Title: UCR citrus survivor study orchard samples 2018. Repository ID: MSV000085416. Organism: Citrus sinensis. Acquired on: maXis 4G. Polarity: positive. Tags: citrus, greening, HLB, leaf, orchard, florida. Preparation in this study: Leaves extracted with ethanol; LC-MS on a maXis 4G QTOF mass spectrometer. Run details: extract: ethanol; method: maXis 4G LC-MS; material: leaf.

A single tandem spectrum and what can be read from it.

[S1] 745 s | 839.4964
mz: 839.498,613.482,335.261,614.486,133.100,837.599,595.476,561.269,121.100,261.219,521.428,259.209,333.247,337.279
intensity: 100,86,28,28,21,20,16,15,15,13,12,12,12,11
Ion formula probably C45H75O12S+. Confidence 0.60.
Annotated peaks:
- m/z 259.209 C15H31OS+
- m/z 333.247 C18H37O3S+
- m/z 335.261 C18H39O3S+
- m/z 561.269 C30H41O10+
- m/z 839.498 precursor
